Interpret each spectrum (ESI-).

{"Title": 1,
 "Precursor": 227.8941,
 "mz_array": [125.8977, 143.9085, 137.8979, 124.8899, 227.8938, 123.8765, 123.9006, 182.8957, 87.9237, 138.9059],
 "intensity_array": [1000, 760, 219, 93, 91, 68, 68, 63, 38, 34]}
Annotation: Likely inorganic or metal-containing ion. (p = 0.80). RT 0.1 min. CE 21.5.

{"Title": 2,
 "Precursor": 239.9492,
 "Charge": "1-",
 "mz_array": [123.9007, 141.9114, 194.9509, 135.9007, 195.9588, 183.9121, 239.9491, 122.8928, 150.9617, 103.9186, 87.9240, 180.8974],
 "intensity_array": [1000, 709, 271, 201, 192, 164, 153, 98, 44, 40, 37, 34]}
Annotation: Likely inorganic or metal-containing ion. (p = 0.80). RT 0.1 min. CE 21.5.

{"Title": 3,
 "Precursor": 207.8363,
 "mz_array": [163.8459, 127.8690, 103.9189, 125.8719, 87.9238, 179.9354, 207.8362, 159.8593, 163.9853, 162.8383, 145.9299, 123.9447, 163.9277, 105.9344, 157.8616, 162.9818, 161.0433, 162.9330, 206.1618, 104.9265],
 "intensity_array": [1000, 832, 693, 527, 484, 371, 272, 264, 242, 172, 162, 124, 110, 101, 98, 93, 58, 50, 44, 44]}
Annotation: Likely inorganic or metal-containing ion. (p = 0.80). RT 0.1 min. CE 21.5.

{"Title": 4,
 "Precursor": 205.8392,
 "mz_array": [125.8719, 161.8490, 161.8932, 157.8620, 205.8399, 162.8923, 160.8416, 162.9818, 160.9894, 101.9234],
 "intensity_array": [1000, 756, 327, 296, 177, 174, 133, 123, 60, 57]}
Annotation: Likely inorganic or metal-containing ion. (p = 0.80). RT 0.1 min. CE 21.5.

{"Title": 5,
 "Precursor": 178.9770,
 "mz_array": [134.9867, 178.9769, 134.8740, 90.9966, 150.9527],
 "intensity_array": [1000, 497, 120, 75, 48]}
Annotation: Likely inorganic or metal-containing ion. A better scan would help confirm this. (p = 0.78). RT 0.1 min. CE 21.5.

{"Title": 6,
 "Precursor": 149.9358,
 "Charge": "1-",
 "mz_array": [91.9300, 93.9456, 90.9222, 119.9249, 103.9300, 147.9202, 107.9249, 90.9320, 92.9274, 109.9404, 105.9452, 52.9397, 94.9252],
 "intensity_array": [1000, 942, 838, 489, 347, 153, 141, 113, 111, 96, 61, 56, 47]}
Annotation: Likely inorganic or metal-containing ion. (p = 0.80). RT 0.1 min. CE 21.5.

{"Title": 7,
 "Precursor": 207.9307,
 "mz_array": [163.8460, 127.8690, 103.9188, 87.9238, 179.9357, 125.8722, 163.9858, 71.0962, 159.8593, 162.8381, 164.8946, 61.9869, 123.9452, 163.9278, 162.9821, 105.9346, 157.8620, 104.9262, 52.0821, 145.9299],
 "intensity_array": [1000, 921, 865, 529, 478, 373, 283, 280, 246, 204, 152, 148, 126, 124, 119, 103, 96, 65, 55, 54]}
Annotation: Likely inorganic or metal-containing ion. (p = 0.80). RT 0.1 min. CE 21.5.

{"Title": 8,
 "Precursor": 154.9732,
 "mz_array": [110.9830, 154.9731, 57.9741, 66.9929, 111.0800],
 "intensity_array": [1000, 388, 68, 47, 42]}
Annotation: Likely inorganic or metal-containing ion. (p = 0.80). RT 0.1 min. CE 21.5.

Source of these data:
Organism or sample type: Solanum lycopersicum
Instrument: Thermo Q Exactive Plus Orbitrap
Preparation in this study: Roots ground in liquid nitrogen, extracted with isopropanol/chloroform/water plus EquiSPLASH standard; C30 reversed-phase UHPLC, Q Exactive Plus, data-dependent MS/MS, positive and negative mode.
Material: roots
Strain: Moneymaker
Extract: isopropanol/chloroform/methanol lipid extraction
Method: C30 reversed phase, negative mode
Treatment: control (no waterlogging)
Study: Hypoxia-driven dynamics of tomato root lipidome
